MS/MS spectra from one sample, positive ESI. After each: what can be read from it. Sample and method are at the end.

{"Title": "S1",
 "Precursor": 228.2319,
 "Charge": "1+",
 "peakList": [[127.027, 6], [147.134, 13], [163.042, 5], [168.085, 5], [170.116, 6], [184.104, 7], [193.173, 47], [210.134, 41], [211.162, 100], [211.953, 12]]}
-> Best ion formula, uncertain: C14H30NO+. This scan alone may not settle the call. Much of the strong signal is not assigned to this ion. Eluted at 551 s.

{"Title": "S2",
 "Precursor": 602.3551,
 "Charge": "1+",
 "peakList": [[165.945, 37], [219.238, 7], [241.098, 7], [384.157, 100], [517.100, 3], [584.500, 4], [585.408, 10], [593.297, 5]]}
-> Likely Cn1c(=O)n(Cc2cc(C(C)(C)C)c(O)c(C(C)(C)C)c2)c(=O)n(Cc2cc(C(C)(C)C)c(O)c(C(C)(C)C)c2)c1=O (C34H49N3O5, [M+Na]+). Likely class: Benzene and substituted derivatives. This scan alone may not settle the call. Estimated probability 0.73. Eluted at 557 s.
Chance of each structure for C34H49N3O5 [M+Na]+: Cn1c(=O)n(Cc2cc(C(C)(C)C)c(O)c(C(C)(C)C)c2)c(=O)n(Cc2cc(C(C)(C)C)c(O)c(C(C)(C)C)c2)c1=O 73%; something else 27%
Annotated peaks: 384.157 = C23H23NNaO3+

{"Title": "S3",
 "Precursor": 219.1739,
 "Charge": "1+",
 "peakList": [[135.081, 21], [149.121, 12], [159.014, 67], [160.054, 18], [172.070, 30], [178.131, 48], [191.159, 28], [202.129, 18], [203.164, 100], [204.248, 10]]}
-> Best ion formula, uncertain: C15H23O+. This scan alone may not settle the call. Much of the strong signal is not assigned to this ion. Eluted at 565 s.

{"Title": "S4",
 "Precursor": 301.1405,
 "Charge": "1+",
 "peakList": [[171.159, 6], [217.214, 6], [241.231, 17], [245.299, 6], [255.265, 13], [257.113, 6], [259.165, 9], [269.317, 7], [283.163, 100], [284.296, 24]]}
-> Ion formula C16H22NaO4+; adduct and structure open. Another ion of the same compound would help confirm this. Eluted at 567 s.

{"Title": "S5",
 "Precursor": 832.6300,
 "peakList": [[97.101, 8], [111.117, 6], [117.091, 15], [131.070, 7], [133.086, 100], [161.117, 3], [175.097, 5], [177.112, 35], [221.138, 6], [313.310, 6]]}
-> [M+NH4]+ of C42H86O14; a weak lead is CCCCCCCCCCCCCCCCOCCOCCOCCOCCOCCOCCOCCOCCOCCOCCOCCOCCOCCO or something close to it. Likely class: Organooxygen compounds. Estimated probability 0.56. Eluted at 569 s.
Chance of each structure for C42H86O14 [M+NH4]+: CCCCCCCCCCCCCCCCOCCOCCOCCOCCOCCOCCOCCOCCOCCOCCOCCOCCOCCO 56%; something else 44%
Annotated peaks: 97.101 = C7H13+; 111.117 = C8H15+; 117.091 = C6H13O2+; 131.070 = C6H11O3+; 133.086 = C6H13O3+; 175.097 = C8H15O4+; 177.112 = C8H17O4+; 221.138 = C10H21O5+; 313.310 = C20H41O2+

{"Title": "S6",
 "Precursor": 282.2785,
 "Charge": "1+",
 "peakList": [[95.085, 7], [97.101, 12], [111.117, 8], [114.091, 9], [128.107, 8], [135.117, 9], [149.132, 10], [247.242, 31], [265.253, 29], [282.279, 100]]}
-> A weak lead: FA 18:1 amide, C18H35NO, [M+H]+. Estimated probability 0.53. Eluted at 578 s.
Annotated peaks: 95.085 = C7H11+; 97.101 = C7H13+; 111.117 = C8H15+; 114.091 = C6H12NO+; 128.107 = C7H14NO+; 135.117 = C10H15+; 149.132 = C11H17+; 247.242 = C18H31+ (loss of H2O + NH3); 265.253 = C18H33O+ (loss of NH3); 282.279 = C18H36NO+ precursor

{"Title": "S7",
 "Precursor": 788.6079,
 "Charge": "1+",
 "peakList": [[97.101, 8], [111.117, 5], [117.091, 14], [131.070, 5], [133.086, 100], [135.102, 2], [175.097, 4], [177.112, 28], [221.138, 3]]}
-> [M+NH4]+ of C40H82O13; a weak lead is CCCCCCCCCCCCCCCCOCCOCCOCCOCCOCCOCCOCCOCCOCCOCCOCCOCCO or something close to it. Estimated probability 0.58. Eluted at 579 s.
Chance of each structure for C40H82O13 [M+NH4]+: CCCCCCCCCCCCCCCCOCCOCCOCCOCCOCCOCCOCCOCCOCCOCCOCCOCCO 58%; CCCCCCCCC(CCCCCC)COCCOCCOCCOCCOCCOCCOCCOCCOCCOCCOCCOCCO 4%; something else 38%
Annotated peaks: 97.101 = C7H13+; 111.117 = C8H15+; 117.091 = C6H13O2+; 131.070 = C6H11O3+; 133.086 = C6H13O3+; 177.112 = C8H17O4+

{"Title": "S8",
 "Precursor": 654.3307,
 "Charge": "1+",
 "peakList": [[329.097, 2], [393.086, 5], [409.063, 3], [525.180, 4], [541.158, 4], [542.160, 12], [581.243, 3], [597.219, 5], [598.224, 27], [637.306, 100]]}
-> Best ion formula, uncertain: C33H54NO8P2+. The call may need more than this one scan. Estimated probability 0.68. Eluted at 582 s.
Chance of each structure for C33H50O8P2 [M+NH4]+: CC(C)(C)c1ccc(OP2(=O)OCC3(CO2)COP(=O)(Oc2ccc(C(C)(C)C)cc2C(C)(C)C)OC3)c(C(C)(C)C)c1 34%; something else 66%
Annotated peaks: 393.086 = C15H23O8P2+; 637.306 = C33H51O8P2+ (loss of NH3)

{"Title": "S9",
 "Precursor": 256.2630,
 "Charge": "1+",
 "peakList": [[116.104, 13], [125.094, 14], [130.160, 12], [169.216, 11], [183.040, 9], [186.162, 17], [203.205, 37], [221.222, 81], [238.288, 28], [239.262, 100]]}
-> Best ion formula, uncertain: C16H34NO+. Eluted at 583 s.

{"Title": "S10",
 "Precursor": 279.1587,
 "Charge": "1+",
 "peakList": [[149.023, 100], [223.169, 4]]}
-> C16H23O4+; most likely C16H22O4 as [M+H]+. No structure assigned. Likely class: Benzene and substituted derivatives. Estimated probability 0.77. Eluted at 583 s.
Chance of each structure for C16H22O4 [M+H]+: Dibutyl phthalate, CCCCOC(=O)c1ccccc1C(=O)OCCCC 27%; Diisobutyl phthalate, CC(C)COC(=O)c1ccccc1C(=O)OCC(C)C 6%; Octyl hydrogen phthalate, CCCCCCCCOC(=O)c1ccccc1C(=O)O 5%; something else 62%
Annotated peaks: 149.023 = C8H5O3+; 223.169 = C14H23O2+ (loss of C2O2)

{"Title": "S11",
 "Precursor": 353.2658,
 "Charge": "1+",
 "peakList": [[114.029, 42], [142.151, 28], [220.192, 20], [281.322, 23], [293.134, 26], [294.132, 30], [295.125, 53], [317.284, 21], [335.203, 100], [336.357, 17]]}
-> Best ion formula, uncertain: C19H38NaO4+. Another ion of the same compound would help confirm this. Eluted at 585 s.

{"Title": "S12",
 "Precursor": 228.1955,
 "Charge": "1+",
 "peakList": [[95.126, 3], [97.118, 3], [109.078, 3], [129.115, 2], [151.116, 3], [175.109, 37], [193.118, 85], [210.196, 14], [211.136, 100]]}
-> Ion formula C13H26NO2+; adduct and structure open. This scan alone may not settle the call. Much of the strong signal is not assigned to this ion. Eluted at 587 s.

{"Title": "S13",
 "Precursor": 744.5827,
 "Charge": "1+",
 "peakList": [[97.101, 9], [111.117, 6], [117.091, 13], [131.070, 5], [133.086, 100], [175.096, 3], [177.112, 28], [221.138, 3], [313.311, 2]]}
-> [M+NH4]+ of C38H78O12; a weak lead is CCCCCCCCCCCCCCCCOCCOCCOCCOCCOCCOCCOCCOCCOCCOCCOCCO or something close to it. Estimated probability 0.62. Eluted at 587 s.
Chance of each structure for C38H78O12 [M+NH4]+: CCCCCCCCCCCCCCCCOCCOCCOCCOCCOCCOCCOCCOCCOCCOCCOCCO 62%; something else 38%
Annotated peaks: 97.101 = C7H13+; 111.117 = C8H15+; 117.091 = C6H13O2+; 131.070 = C6H11O3+; 133.086 = C6H13O3+; 177.112 = C8H17O4+

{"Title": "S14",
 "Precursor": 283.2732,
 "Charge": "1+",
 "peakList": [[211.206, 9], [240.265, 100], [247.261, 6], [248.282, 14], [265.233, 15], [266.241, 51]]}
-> Best ion formula, uncertain: C17H35N2O+. This scan alone may not settle the call. Much of the strong signal is not assigned to this ion. Eluted at 592 s.

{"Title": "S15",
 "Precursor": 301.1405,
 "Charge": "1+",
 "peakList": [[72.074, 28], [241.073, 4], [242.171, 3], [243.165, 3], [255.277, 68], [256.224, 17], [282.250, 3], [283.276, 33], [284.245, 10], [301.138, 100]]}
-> Ion formula C16H22NaO4+; adduct and structure open. Another ion of the same compound would help confirm this. Eluted at 594 s.

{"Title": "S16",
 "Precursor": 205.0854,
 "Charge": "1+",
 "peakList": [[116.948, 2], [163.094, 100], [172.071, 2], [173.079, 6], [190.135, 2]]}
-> Best ion formula, uncertain: C12H13O3+. Much of the strong signal is not assigned to this ion. Eluted at 605 s.

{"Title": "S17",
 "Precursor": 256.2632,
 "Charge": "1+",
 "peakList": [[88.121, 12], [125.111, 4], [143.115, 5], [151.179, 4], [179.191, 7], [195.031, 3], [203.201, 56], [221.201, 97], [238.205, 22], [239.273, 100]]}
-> Best ion formula, uncertain: C16H34NO+. This scan alone may not settle the call. Much of the strong signal is not assigned to this ion. Eluted at 611 s.

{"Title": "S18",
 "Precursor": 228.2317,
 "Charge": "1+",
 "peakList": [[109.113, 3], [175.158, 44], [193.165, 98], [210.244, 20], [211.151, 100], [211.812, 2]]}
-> Best ion formula, uncertain: C14H30NO+. This scan alone may not settle the call. Much of the strong signal is not assigned to this ion. Eluted at 615 s.

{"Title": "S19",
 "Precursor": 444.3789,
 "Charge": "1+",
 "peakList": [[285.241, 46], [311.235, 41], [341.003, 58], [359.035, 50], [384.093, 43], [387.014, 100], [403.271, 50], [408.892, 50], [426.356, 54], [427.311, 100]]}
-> Likely siloxane background ion. This scan alone may not settle the call. Estimated probability 0.93. Eluted at 617 s.

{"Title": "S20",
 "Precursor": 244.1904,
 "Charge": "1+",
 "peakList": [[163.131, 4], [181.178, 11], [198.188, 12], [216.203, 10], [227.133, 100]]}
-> Best ion formula, uncertain: C13H26NO3+. This scan alone may not settle the call. Much of the strong signal is not assigned to this ion. Eluted at 620 s.

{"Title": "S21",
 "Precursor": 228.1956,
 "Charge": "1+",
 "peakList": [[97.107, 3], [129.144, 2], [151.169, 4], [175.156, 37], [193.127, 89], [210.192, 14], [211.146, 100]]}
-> Best ion formula, uncertain: C13H26NO2+. Much of the strong signal is not assigned to this ion. Eluted at 626 s.

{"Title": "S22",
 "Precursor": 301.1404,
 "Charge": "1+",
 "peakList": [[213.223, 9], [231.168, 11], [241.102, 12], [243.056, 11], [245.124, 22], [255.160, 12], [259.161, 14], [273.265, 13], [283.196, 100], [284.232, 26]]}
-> Ion formula C16H22NaO4+; adduct and structure open. Another ion of the same compound would help confirm this. Eluted at 627 s.

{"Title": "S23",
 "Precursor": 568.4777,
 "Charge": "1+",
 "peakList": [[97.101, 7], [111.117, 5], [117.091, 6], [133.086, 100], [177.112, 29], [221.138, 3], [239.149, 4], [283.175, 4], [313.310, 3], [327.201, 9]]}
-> [M+NH4]+ of C30H62O8; a weak lead is CCCCCCCCCCCCCCCCOCCOCCOCCOCCOCCOCCOCCO or something close to it. Likely class: Organooxygen compounds. Estimated probability 0.64. Eluted at 631 s.
Chance of each structure for C30H62O8 [M+NH4]+: CCCCCCCCCCCCCCCCOCCOCCOCCOCCOCCOCCOCCO 64%; something else 36%
Annotated peaks: 97.101 = C7H13+; 111.117 = C8H15+; 117.091 = C6H13O2+; 327.201 = C14H31O8+

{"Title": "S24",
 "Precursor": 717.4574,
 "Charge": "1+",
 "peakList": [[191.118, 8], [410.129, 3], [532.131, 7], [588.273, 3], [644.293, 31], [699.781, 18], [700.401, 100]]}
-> Best ion formula, uncertain: C42H61N4O6+. This scan alone may not settle the call. Much of the strong signal is not assigned to this ion. Eluted at 642 s.

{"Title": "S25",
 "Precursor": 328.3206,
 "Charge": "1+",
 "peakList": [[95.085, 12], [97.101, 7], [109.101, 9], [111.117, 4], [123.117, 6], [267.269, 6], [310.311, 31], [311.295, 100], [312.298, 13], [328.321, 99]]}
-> [M+H]+ of C20H41NO2; probably NAE 18:0, CCCCCCCCCCCCCCCCCC(=O)NCCO or a near isomer. Likely class: Organonitrogen compounds. Estimated probability 0.70. Eluted at 647 s.
Chance of each structure for C20H41NO2 [M+H]+: NAE 18:0, CCCCCCCCCCCCCCCCCC(=O)NCCO 70%; something else 30%
Annotated peaks: 95.085 = C7H11+; 97.101 = C7H13+; 109.101 = C8H13+; 123.117 = C9H15+; 267.269 = C18H35O+ (loss of C2H7NO); 310.311 = C20H40NO+ (loss of H2O); 311.295 = C20H39O2+ (loss of NH3); 328.321 = C20H42NO2+ precursor

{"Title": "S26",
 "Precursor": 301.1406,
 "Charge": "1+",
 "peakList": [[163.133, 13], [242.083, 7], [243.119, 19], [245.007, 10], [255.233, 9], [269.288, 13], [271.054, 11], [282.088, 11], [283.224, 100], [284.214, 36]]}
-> Ion formula C16H22NaO4+; adduct and structure open. Another ion of the same compound would help confirm this. Eluted at 648 s.

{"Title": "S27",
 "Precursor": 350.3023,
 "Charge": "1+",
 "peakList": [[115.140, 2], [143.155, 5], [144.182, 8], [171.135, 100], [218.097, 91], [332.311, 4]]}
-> Ion formula C20H41NNaO2+; adduct and structure open. Another ion of the same compound would help confirm this. Eluted at 649 s.

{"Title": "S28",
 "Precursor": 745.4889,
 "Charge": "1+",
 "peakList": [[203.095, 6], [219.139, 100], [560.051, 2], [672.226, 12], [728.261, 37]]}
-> Best ion formula, uncertain: C44H65N4O6+. Another ion of the same compound would help confirm this. Estimated probability 0.72. Eluted at 674 s.
Annotated peaks: 219.139 = C14H19O2+

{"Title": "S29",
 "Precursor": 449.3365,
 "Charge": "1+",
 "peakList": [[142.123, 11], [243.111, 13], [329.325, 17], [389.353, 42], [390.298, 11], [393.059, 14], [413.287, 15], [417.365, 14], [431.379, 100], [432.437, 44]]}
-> Best ion formula, uncertain: C26H45N2O4+. This scan alone may not settle the call. Eluted at 676 s.

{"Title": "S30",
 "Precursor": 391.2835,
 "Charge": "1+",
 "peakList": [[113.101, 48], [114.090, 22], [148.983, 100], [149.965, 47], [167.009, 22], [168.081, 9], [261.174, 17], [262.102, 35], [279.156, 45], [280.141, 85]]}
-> Best ion formula, uncertain: C24H39O4+. This scan alone may not settle the call. Much of the strong signal is not assigned to this ion. Eluted at 677 s.

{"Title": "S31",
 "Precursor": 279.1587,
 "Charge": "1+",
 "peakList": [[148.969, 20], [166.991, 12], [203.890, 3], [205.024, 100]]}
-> Best ion formula, uncertain: C16H23O4+. Much of the strong signal is not assigned to this ion. Eluted at 687 s.

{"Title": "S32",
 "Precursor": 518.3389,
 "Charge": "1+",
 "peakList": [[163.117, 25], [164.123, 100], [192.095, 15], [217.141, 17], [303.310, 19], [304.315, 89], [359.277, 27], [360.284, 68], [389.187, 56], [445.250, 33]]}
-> Best ion formula, uncertain: C30H49NO4P+. Another ion of the same compound would help confirm this. Eluted at 689 s.

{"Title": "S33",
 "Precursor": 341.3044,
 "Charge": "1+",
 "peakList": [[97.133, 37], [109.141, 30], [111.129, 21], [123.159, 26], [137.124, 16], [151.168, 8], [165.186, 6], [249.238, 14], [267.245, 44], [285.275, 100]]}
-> Best ion formula, uncertain: C21H41O3+. This scan alone may not settle the call. Much of the strong signal is not assigned to this ion. Eluted at 703 s.

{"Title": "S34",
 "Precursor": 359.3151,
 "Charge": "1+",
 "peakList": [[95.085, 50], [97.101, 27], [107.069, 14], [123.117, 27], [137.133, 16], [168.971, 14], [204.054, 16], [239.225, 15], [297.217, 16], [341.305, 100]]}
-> Probably MG 18:0, C21H42O4, as [M+H]+. Estimated probability 0.74. Eluted at 706 s.
Annotated peaks: 95.085 = C7H11+; 97.101 = C7H13+; 123.117 = C9H15+; 137.133 = C10H17+; 341.305 = C21H41O3+ (loss of H2O)

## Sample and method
Mass spectrometer: LTQ Velos ETD
This injection: method: LC-MS/MS lipidomics, positive mode; run type: pooled QC
Dataset: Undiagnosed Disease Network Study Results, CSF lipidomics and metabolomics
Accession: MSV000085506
